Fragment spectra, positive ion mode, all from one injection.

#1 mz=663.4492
**dominant (70-100%)** 495.264 [C30H40O4P+] 551.326 [C34H48O4P+]
**minor (10-30%)** 607.389 [C38H56O4P+ loss of C4H8] 439.202 [C26H32O4P+]
Annotation: Tentatively Tris(2,4-di-tert-butylphenyl)phosphate, CC(C)(C)c1ccc(OP(=O)(Oc2ccc(C(C)(C)C)cc2C(C)(C)C)Oc2ccc(C(C)(C)C)cc2C(C)(C)C)c(C(C)(C)C)c1 (C42H63O4P, [M+H]+). Class: Organic phosphoric acids and derivatives. Eluted at 77.0 min.
Ranked candidates for C42H63O4P [M+H]+: Tris(2,4-di-tert-butylphenyl)phosphate, CC(C)(C)c1ccc(OP(=O)(Oc2ccc(C(C)(C)C)cc2C(C)(C)C)Oc2ccc(C(C)(C)C)cc2C(C)(C)C)c(C(C)(C)C)c1: 0.54 | tris(3,5-ditert-butylphenyl) phosphate, CC(C)(C)c1cc(OP(=O)(Oc2cc(C(C)(C)C)cc(C(C)(C)C)c2)Oc2cc(C(C)(C)C)cc(C(C)(C)C)c2)cc(C(C)(C)C)c1: 0.04 | none of these: 0.42

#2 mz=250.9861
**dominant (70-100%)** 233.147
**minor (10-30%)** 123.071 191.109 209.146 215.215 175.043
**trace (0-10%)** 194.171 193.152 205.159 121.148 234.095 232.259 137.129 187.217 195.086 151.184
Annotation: Likely inorganic or metal-containing ion. This scan alone may not settle the call. Eluted at 77.1 min.

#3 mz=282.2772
**dominant (70-100%)** 282.278 [precursor]
**major (30-70%)** 247.241 [C18H31+ loss of H2O + NH3] 265.252 [C18H33O+ loss of NH3]
**minor (10-30%)** 97.101 [C7H13+] 135.116 [C10H15+] 149.132 [C11H17+]
**trace (0-10%)** 114.091 [C6H12NO+] 111.116 [C8H15+] 128.107 [C7H14NO+] 95.085 [C7H11+] 163.148 121.101 [C9H13+] 109.101 [C8H13+] 142.122 [C8H16NO+] 100.075 [C5H10NO+] 177.163 156.138 [C9H18NO+] 111.080 [C7H11O+]
Annotation: Tentatively the lipid FA 18:1 amide (C18H35NO, [M+H]+). Eluted at 76.9 min.

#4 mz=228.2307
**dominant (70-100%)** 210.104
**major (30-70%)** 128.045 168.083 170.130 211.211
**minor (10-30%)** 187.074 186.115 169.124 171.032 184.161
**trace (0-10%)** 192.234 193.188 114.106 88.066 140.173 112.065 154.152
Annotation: Composition C14H30NO+; not identified further. This scan alone may not settle the call. Some main peaks are unassigned, so the spectrum may be mixed. Eluted at 77.3 min.

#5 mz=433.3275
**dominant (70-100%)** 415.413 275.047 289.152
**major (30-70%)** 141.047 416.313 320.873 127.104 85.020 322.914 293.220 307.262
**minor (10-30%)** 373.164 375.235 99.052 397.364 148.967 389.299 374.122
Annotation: Best ion formula, uncertain: C27H45O4+. This scan alone may not settle the call. Some main peaks are unassigned, so the spectrum may be mixed. Eluted at 76.9 min.

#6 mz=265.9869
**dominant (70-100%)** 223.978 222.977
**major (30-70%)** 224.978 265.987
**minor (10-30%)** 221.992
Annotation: Likely inorganic or metal-containing ion. Eluted at 77.2 min.

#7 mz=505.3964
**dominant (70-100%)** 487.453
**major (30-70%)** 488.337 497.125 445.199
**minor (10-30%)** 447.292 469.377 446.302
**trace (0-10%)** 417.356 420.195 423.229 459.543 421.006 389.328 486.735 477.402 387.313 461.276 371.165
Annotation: Best ion formula, uncertain: C30H53N2O4+. This scan alone may not settle the call. Eluted at 77.1 min.

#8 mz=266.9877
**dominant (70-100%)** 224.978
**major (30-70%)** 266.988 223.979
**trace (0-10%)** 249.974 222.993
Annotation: Likely inorganic or metal-containing ion. Eluted at 76.5 min.

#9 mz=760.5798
**dominant (70-100%)** 184.023 [C7H6NO5+]
**trace (0-10%)** 742.733 743.781 702.665 700.606
Annotation: Tentatively the lipid PC 34:1 (C42H82NO8P, [M+H]+). Eluted at 76.5 min.

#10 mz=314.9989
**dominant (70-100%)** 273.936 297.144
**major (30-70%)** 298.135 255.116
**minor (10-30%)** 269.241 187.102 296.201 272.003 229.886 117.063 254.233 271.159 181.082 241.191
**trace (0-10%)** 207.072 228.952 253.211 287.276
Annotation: Likely inorganic or metal-containing ion. This scan alone may not settle the call. Eluted at 77.0 min.

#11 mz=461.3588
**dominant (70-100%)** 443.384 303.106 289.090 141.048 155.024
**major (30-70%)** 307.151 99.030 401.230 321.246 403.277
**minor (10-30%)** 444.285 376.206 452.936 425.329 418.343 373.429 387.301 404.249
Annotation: Best ion formula, uncertain: C29H49O4+. This scan alone may not settle the call. Some main peaks are unassigned, so the spectrum may be mixed. Eluted at 77.2 min.

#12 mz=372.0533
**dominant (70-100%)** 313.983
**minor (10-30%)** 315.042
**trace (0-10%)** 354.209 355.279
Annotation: Likely inorganic or metal-containing ion. This scan alone may not settle the call. Eluted at 76.7 min.

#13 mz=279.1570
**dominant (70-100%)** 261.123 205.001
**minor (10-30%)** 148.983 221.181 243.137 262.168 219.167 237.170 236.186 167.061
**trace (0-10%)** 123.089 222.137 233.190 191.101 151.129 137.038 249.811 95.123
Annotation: Composition C16H23O4+; not identified further. This scan alone may not settle the call. Some main peaks are unassigned, so the spectrum may be mixed. Eluted at 77.4 min.

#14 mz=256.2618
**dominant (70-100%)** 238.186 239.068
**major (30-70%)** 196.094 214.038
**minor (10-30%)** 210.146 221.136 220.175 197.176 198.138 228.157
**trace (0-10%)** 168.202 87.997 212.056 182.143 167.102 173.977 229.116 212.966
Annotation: Best ion formula, uncertain: C16H34NO+. This scan alone may not settle the call. Some main peaks are unassigned, so the spectrum may be mixed. Eluted at 76.6 min.

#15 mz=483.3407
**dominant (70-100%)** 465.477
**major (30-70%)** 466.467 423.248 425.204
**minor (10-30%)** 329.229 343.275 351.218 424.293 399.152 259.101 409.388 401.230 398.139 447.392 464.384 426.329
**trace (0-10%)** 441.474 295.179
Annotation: Best ion formula, uncertain: C29H48NaO4+. Another ion of the same compound would help confirm this. Eluted at 77.3 min.

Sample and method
Species: Homo sapiens
Instrument: LTQ Orbitrap Velos
Time: 7 hours
Treatment: MERS-CoV delta4b mutant infection
Method: lipidomics, positive mode
Material: Calu-3 2B4 cells
Data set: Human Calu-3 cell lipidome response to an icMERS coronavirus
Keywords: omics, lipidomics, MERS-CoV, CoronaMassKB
